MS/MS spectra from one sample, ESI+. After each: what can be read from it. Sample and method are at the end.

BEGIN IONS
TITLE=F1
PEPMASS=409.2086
86.0962 517 C5H12N+
87.0554 69 C3H7N2O+
110.0230 96 C5H4NO2+
112.1135 59
120.0794 76
129.1010 60
136.0766 344 C8H10NO+
138.0910 193 C8H12NO+
141.1021 390 C7H13N2O+
142.1048 65
155.1180 693 C8H15N2O+
156.1214 92
165.0548 280 C9H9O3+
166.0861 115 C9H12NO2+
182.0809 235 C9H12NO3+
183.1137 434 C9H15N2O2+
184.1176 87
200.1387 999 C9H18N3O2+
201.1422 149
211.1054 56
220.0587 91
333.1444 78 C17H21N2O5+ (loss of C2H8N2O)
END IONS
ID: Tentatively Asn-Leu-Tyr, CC(C)CC(NC(=O)C(N)CC(N)=O)C(=O)NC(Cc1ccc(O)cc1)C(=O)O or a related isomer (C19H28N4O6, [M+H]+). Class: Polypeptides. Confidence 0.52. Eluted at 204 s.
Structure candidates for C19H28N4O6 [M+H]+, most likely first: 0.42 Asn-Leu-Tyr, CC(C)CC(NC(=O)C(N)CC(N)=O)C(=O)NC(Cc1ccc(O)cc1)C(=O)O | 0.10 Asn-Ile-Tyr, CCC(C)C(NC(=O)C(N)CC(N)=O)C(=O)NC(Cc1ccc(O)cc1)C(=O)O | 0.48 none of these

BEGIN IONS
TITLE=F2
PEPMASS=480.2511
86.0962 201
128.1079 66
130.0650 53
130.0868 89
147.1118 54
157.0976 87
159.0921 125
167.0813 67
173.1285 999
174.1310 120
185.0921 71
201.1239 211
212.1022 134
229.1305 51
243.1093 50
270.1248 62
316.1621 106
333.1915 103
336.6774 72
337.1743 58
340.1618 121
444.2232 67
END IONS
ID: By mass alone: 173.1285 C8H17N2O2+, 167.0813 C8H11N2O2+, 159.0921 C10H11N2+, 130.0868 C6H12NO2+, 130.0650 C9H8N+, 86.0962 C5H12N+. Possible markers: 86.0962 (leucine or isoleucine immonium). Eluted at 208 s.

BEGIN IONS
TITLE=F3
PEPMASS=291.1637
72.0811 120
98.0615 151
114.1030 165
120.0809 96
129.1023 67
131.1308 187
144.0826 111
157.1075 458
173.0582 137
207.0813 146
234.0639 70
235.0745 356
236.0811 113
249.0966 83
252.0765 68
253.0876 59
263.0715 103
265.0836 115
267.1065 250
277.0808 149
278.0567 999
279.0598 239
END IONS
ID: By mass alone: 157.1075 C6H13N4O+, 120.0809 C8H10N+, 72.0811 C4H10N+. Eluted at 215 s.

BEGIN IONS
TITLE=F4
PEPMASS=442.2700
72.0812 63 C4H10N+
86.0948 42
107.0481 90
110.0693 64
147.1136 37
149.0589 30
159.0962 36
205.1340 235 C12H17N2O+
206.0813 37
206.1173 999 C12H16NO2+
207.1222 171
220.1341 106 C13H18NO2+
276.2029 49
277.1926 114
294.2197 84
425.2433 77 C25H33N2O4+ (loss of NH3)
442.2687 234 C25H36N3O4+ precursor
END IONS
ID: Ion C25H36N3O4+, likely [M+H]+ of C25H35N3O4; structure open. Class: Phenols. Confidence 0.85. Eluted at 221 s.
Structure candidates for C25H35N3O4 [M+H]+, most likely first: 0.11 NCCCCN(CCCNC(=O)CCc1ccc(O)cc1)C(=O)CCc1ccc(O)cc1 (in silico) | 0.05 O=C(CCc1ccc(O)cc1)NCCCCNCCCNC(=O)CCc1ccc(O)cc1 (in silico) | 0.84 none of these

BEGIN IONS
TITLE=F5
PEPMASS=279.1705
86.0959 211 C5H12N+
103.0546 152 C8H7+
120.0807 999 C8H10N+
121.0838 63
159.0318 48
177.0412 56
END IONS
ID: Tentatively H-Phe-Leu-OH, CC(C)CC(NC(=O)C(N)Cc1ccccc1)C(=O)O or a related isomer (C15H22N2O3, [M+H]+). Class: Carboxylic acids and derivatives. Confidence 0.54. Eluted at 222 s.

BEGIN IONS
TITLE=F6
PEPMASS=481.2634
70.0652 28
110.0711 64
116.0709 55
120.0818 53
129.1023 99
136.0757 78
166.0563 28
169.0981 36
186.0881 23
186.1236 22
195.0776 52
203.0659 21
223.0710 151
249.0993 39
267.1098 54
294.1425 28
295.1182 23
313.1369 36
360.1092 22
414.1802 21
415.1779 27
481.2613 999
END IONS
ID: By mass alone: 136.0757 C8H10NO+, 129.1023 C6H13N2O+, 116.0709 C5H10NO2+, 110.0711 C5H8N3+, 70.0652 C4H8N+. Possible markers: 136.0757 (tyrosine immonium), 110.0711 (histidine immonium), 70.0652 (proline immonium). Eluted at 223 s.

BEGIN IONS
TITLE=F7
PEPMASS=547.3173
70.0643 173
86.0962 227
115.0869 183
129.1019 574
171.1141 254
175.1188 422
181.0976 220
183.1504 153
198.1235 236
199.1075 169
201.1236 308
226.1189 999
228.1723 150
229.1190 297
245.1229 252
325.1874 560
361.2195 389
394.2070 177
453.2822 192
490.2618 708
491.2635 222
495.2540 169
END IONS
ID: By mass alone: 115.0869 C5H11N2O+, 86.0962 C5H12N+, 70.0643 C4H8N+. Possible markers: 86.0962 (leucine or isoleucine immonium), 70.0643 (proline immonium). Eluted at 227 s.

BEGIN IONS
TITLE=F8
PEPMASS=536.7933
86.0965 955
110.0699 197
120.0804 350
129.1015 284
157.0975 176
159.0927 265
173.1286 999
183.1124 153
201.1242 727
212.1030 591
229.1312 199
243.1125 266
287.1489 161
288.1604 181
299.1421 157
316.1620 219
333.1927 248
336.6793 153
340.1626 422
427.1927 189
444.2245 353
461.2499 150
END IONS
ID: By mass alone: 173.1286 C8H17N2O2+, 120.0804 C8H10N+, 86.0965 C5H12N+. Possible markers: 120.0804 (phenylalanine immonium), 86.0965 (leucine or isoleucine immonium). Eluted at 231 s.

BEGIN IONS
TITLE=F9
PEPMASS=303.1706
79.0533 42 C6H7+
84.0788 63
96.0806 126 C6H10N+
106.0653 40
120.0813 136 C8H10N+
121.0891 93
124.0756 391 C7H10NO+
134.0952 45
138.0913 148 C8H12NO+
140.0025 41
162.0931 67
180.1011 999 C10H14NO2+
181.1044 99
182.1072 59
END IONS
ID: Tentative composition C17H23N2O3+. Confidence 0.53. Eluted at 238 s.

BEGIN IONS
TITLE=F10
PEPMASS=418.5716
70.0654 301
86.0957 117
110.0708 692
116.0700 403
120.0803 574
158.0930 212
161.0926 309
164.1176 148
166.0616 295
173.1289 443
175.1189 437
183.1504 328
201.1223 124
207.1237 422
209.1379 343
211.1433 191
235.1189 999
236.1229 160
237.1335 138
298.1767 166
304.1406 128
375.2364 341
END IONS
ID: By mass alone: 164.1176 C9H14N3+, 120.0803 C8H10N+, 116.0700 C5H10NO2+, 110.0708 C5H8N3+, 86.0957 C5H12N+, 70.0654 C4H8N+. Possible markers: 120.0803 (phenylalanine immonium), 110.0708 (histidine immonium), 70.0654 (proline immonium). Eluted at 239 s.

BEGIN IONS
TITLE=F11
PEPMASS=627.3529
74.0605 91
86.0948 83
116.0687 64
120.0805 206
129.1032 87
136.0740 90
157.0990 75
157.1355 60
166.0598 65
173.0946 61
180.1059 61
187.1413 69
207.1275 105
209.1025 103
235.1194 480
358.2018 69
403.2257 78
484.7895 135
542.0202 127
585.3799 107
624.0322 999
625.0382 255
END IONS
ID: By mass alone: 120.0805 C8H10N+, 74.0605 C3H8NO+. Possible markers: 120.0805 (phenylalanine immonium). Eluted at 242 s.

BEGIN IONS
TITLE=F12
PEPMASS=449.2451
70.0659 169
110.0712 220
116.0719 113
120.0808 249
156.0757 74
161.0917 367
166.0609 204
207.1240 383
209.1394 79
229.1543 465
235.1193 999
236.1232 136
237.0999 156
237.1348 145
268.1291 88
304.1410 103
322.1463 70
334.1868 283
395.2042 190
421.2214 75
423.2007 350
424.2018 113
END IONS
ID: Probably not a sample metabolite as such: magnesium adduct ion, MgC17H37N4O8+. Confidence 0.81. Eluted at 243 s.

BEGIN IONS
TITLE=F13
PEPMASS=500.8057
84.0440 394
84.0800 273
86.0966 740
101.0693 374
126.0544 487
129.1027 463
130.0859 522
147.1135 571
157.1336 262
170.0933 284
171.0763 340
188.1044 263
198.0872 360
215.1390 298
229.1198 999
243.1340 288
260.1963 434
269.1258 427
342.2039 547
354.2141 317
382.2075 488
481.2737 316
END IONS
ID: By mass alone: 171.0763 C7H11N2O3+, 157.1336 C8H17N2O+, 129.1027 C6H13N2O+, 86.0966 C5H12N+, 84.0800 C5H10N+, 84.0440 C4H6NO+. Possible markers: 86.0966 (leucine or isoleucine immonium), 84.0800 (lysine or pipecolate immonium), 84.0440 (glutamate or glutamine fragment). Eluted at 249 s.

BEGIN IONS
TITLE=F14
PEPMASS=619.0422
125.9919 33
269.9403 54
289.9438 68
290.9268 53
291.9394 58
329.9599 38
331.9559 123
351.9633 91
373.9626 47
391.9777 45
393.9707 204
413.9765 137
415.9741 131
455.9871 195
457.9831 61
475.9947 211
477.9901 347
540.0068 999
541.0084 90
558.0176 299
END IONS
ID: Reads as inorganic or metal-containing ion. Confidence 0.80. Eluted at 256 s.

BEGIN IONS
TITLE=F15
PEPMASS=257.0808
95.0490 202 C6H7O+ from *c1ccc(O)cc1
107.0488 279 C7H7O+
121.0280 30
122.0665 32
123.0440 376 C7H7O2+
128.0615 32
135.0425 116
137.0238 285 C7H5O3+
143.0867 31
145.0270 75
152.0606 47
153.0709 93
157.0645 92 C11H9O+
163.0390 214 C9H7O3+ from *C1COc2cc(O)ccc2C1=O
181.0646 188 C13H9O+ (loss of C2H4O3)
182.0658 38
199.0751 281 C13H11O2+ (loss of C2H2O2)
200.0794 79
227.0674 205
237.0558 77
255.0652 999
END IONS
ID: Likely Dihydrodaidzein, O=C1c2ccc(O)cc2OCC1c1ccc(O)cc1 (C15H12O4, [M+H]+). Class: Isoflavonoids. Confidence 0.78. Eluted at 266 s.
Structure candidates for C15H12O4 [M+H]+, most likely first: 0.78 Dihydrodaidzein, O=C1c2ccc(O)cc2OCC1c1ccc(O)cc1 | 0.04 isoliquiritigenin, O=C(C=Cc1ccc(O)cc1)c1ccc(O)cc1O | 0.03 5-hydroxy-3-(4-hydroxyphenyl)-2,3-dihydrochromen-4-one, O=C1c2c(O)cccc2OCC1c1ccc(O)cc1 | 0.15 none of these

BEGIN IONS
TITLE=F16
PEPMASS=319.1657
106.0651 105 C7H8N+
124.0757 103 C7H10NO+
132.0820 75
134.0594 170 C8H8NO+
135.0682 127 C8H9NO+•
136.0752 147 C8H10NO+
138.0939 56
148.0756 999 C9H10NO+
149.0809 186
150.0885 37
166.0862 831 C9H12NO2+
167.0897 52
176.0705 243 C10H10NO2+
177.0751 45
194.0813 836 C10H12NO3+
195.0845 83
229.1010 37
259.1458 77
END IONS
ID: Ion C17H23N2O4+, likely [M+H]+ of C17H22N2O4; structure open. Confidence 0.88. Eluted at 266 s.

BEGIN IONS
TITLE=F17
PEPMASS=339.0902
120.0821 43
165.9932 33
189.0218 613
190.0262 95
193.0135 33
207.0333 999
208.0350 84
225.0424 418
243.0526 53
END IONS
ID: Reads as siloxane background ion. Confidence 0.95. Eluted at 271 s.

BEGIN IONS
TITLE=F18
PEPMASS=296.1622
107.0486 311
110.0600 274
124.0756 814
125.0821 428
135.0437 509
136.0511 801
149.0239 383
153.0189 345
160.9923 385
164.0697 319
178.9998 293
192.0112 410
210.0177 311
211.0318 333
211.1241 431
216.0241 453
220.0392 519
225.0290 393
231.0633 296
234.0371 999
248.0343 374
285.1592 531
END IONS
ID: By mass alone: 125.0821 C5H9N4+, 124.0756 C7H10NO+, 110.0600 C6H8NO+. Eluted at 275 s.

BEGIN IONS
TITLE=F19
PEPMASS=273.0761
95.0501 404
107.0494 493 C7H7O+
120.0551 42
121.0303 78
121.0641 55 C8H9O+
123.0437 999 C7H7O2+
124.0488 42
151.0393 399 C8H7O3+
153.0188 537 C7H5O4+
161.0569 55
176.9376 46
179.0340 615 C9H7O4+ (loss of C6H6O)
181.0653 95 C13H9O+ (loss of C2H4O4)
199.0734 67
209.0615 47
225.0543 214 C14H9O3+ (loss of CH4O2)
226.0595 86
227.0704 544 C14H11O3+ (loss of CH2O2)
228.0670 58
245.0812 44 C14H13O4+ (loss of CO)
255.0651 413 C15H11O4+ (loss of H2O)
273.0772 138 C15H13O5+ precursor
END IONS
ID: [M+H]+ of C15H12O5; best candidate, uncertain: BIDD:ER0071, O=C1c2c(O)cc(O)cc2OCC1c1ccc(O)cc1. Class: Isoflavonoids. Confidence 0.51. Eluted at 284 s.
Structure candidates for C15H12O5 [M+H]+, most likely first: 0.51 BIDD:ER0071, O=C1c2c(O)cc(O)cc2OCC1c1ccc(O)cc1 | 0.18 6-Hydroxydihydrodaidzein, O=C1c2cc(O)c(O)cc2OCC1c1ccc(O)cc1 | 0.05 8-Hydroxydihydrodaidzein, O=C1c2ccc(O)c(O)c2OCC1c1ccc(O)cc1 | 0.04 7,8-dihydroxy-3-(4-hydroxyphenyl)-3,4-dihydrochromen-2-one, O=C1Oc2c(ccc(O)c2O)CC1c1ccc(O)cc1 | 0.22 none of these

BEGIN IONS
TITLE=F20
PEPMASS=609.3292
124.0775 46
180.1022 999 C10H14NO2+
181.1059 133
182.0807 43 C9H12NO3+
287.1360 50
303.1706 641 C17H23N2O3+
304.1727 114
317.1506 31
484.2462 95
485.2503 32
539.0826 47
END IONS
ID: Ion C33H45N4O7+, likely [M+H]+ of C33H44N4O7; structure open. Class: Tetrapyrroles and derivatives. Confidence 0.87. Eluted at 294 s.
Structure candidates for C33H44N4O7 [M+H]+, most likely first: 0.30 CCC1=C(C)C(Cc2[nH]c(Cc3[nH]c(CC4NC(=O)C(C)=C4CCO)c(C)c3CCC(=O)O)c(CCC(=O)O)c2C)NC1=O | 0.04 CC=C1C(=O)NC(Cc2[nH]c(Cc3[nH]c(=CC4NC(=O)C(C)C4CC)c(=CO)c3CCC(=O)O)c(CCC(=O)O)c2C)C1C | 0.04 CCC1C(=O)NC(Cc2[nH]c(Cc3[nH]c(C=C4NC(=O)C(C)C4CC)c(C)c3CCC(=O)O)c(CCC(=O)O)c2C)C1=CO | 0.62 none of these

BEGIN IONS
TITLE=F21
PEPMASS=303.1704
96.0811 67 C6H10N+
118.0404 31
120.0816 111 C8H10N+
121.0864 37
124.0762 122 C7H10NO+
125.0829 44
134.0979 49
138.0909 113 C8H12NO+
156.9982 33
164.0685 76
180.1019 999 C10H14NO2+
181.1067 54
184.9558 46
END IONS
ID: Tentative composition C17H23N2O3+. Confidence 0.53. Eluted at 295 s.

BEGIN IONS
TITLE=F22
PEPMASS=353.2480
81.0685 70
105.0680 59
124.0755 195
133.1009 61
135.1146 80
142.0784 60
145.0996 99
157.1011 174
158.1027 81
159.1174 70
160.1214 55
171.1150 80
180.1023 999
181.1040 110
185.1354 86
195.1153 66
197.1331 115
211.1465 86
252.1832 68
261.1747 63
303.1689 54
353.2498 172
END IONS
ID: Composition C24H33O2+; not identified further. This scan alone may not settle the call. Some main peaks are unassigned, so the spectrum may be mixed. Eluted at 297 s.

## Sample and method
Organism or sample type: Acinonyx jubatus
MS platform: maXis
Material: feces
Health: unhealthy
Method: C18 positive ESI maXis
Treatment: original diet (Special Beef)
Title: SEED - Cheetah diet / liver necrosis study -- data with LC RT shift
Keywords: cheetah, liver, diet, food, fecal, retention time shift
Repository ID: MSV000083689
